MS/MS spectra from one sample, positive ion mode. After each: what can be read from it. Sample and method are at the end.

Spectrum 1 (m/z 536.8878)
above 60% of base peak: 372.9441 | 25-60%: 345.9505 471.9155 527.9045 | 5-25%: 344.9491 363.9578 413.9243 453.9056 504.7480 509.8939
Likely inorganic or metal-containing ion. RT 83 s.

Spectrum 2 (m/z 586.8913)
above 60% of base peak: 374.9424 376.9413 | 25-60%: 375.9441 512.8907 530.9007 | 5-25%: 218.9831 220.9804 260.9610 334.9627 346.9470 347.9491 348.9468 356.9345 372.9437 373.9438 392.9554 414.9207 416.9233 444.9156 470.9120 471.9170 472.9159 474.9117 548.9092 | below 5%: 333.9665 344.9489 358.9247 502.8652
Likely inorganic or metal-containing ion. RT 87 s.

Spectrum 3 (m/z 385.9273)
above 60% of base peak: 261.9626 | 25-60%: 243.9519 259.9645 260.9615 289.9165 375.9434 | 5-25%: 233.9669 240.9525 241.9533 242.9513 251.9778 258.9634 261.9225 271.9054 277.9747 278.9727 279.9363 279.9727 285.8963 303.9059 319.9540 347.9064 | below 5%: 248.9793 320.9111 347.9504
Likely inorganic or metal-containing ion. RT 91 s.

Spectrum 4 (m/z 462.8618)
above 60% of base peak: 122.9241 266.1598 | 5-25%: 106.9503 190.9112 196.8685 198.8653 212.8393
Likely inorganic or metal-containing ion. RT 94 s.

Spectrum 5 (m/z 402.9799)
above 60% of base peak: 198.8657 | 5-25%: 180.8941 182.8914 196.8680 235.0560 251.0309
Likely inorganic or metal-containing ion. RT 94 s.

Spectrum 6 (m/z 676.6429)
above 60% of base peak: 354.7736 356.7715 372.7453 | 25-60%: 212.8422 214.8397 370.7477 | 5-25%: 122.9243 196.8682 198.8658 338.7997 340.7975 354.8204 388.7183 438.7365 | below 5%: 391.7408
Likely inorganic or metal-containing ion. RT 96 s.

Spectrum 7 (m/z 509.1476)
above 60% of base peak: 347.0947 [C12H20NaO10+ loss of C6H10O5] | 25-60%: 509.1476 [C18H30NaO15+ precursor]
Best ion formula, uncertain: C18H30NaO15+. RT 105 s.
Chance of each structure for C18H30O15 [M+Na]+: OCC1OC(OC2C(CO)OC(OC3C4COC(O4)C(O)C3O)C(O)C2O)C(O)C(O)C1O 11%; OCC1OC(CO)(OCC23OCC4OC(CO)(OCC(O2)C(O)C3O)C(O)C4O)C(O)C1O 6%; none of these 83%

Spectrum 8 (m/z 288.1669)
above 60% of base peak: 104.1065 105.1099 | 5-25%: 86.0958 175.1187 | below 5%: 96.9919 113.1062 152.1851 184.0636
By mass alone: 104.1065 C5H14NO+, 86.0958 C5H12N+. RT 108 s.

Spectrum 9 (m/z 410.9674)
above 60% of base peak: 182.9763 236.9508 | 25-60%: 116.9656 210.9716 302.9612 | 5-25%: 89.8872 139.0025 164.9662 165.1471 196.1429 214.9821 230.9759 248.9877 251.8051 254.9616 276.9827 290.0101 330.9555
Likely inorganic or metal-containing ion. RT 171 s.

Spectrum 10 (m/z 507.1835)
above 60% of base peak: 345.1306 [C17H22NaO6+ loss of C6H10O5]
Best ion formula, uncertain: C23H32NaO11+. RT 206 s.

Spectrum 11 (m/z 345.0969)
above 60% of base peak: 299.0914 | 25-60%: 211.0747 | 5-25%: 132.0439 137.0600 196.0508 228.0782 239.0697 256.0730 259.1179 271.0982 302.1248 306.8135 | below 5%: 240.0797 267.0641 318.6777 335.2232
C18H17O7+; most likely C18H16O7 as [M+H]+. No structure assigned. RT 331 s.

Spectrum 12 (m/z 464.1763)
above 60% of base peak: 153.0543 [C8H9O3+] | 5-25%: 97.0280 [C5H5O2+] 108.9158 125.0593 [C7H9O2+] 433.4080
C19H30NO12+; most likely C19H26O12 as [M+NH4]+. No structure assigned. Class: Organooxygen compounds. RT 358 s.
Chance of each structure for C19H26O12 [M+NH4]+: CC(=O)c1ccc(OC2OCC(O)C(O)C2OC2(CO)OC(CO)C(O)C2O)c(O)c1 37%; Bretschneideroside a, COc1cc(C=O)ccc1OC1OC(COC2OCC(O)(CO)C2O)C(O)C(O)C1O 6%; COc1ccc(OC2OC(COC3OCC(O)C(O)C3O)C(O)C(O)C2O)cc1C=O 4%; none of these 53%

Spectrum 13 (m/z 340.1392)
above 60% of base peak: 160.0756 [C10H10NO+ loss of C6H12O6] | 5-25%: 118.0648 [C8H8N+] 132.0440 [C8H6NO+] 132.0805 [C9H10N+] | below 5%: 178.0862 [C10H12NO2+ loss of C6H10O5]
C16H22NO7+; most likely C16H21NO7 as [M+H]+. No structure assigned. RT 375 s.
Chance of each structure for C16H21NO7 [M+H]+: OCC1OC(N2c3ccccc3C3(O)CCOC23)C(O)C(O)C1O 14%; OCC1OC(OC23CCOC2Nc2ccccc23)C(O)C(O)C1O (in silico) 14%; none of these 72%

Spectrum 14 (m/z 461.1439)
above 60% of base peak: 299.0914 [C17H15O5+ loss of C6H10O5] | 5-25%: 86.0960 197.1285 215.1388 | below 5%: 284.0694 299.1302
Best ion formula, uncertain: C23H25O10+. A better scan would help confirm this. RT 444 s.
Chance of each structure for C23H24O10 [M+H]+: 6,4'-Dimethoxyisoflavone-7-glucoside, COc1ccc(-c2coc3cc(OC4OC(CO)C(O)C(O)C4O)c(OC)cc3c2=O)cc1 22%; Andrographidine C, COc1cc(OC2OC(CO)C(O)C(O)C2O)c2c(=O)cc(-c3ccccc3)oc2c1OC 3%; 7,4-Di-O-methylapigenin 5-O-glucoside, COc1ccc(-c2cc(=O)c3c(OC4OC(CO)C(O)C(O)C4O)cc(OC)cc3o2)cc1 3%; none of these 72%

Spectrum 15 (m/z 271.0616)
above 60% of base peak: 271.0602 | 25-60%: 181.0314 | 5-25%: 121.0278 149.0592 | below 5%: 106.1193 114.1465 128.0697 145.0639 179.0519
By mass alone: 145.0639 C10H9O+. RT 493 s.

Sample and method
Source: Sorghum bicolor
MS platform: Orbitrap Fusion
Sample metadata: strain: accession PI29; material: root; method: HSS T3 reversed-phase LC, positive ESI, Orbitrap Fusion
Dataset: Sorghum Root Metabolomics
Tags: Sorghum, root, plant
MassIVE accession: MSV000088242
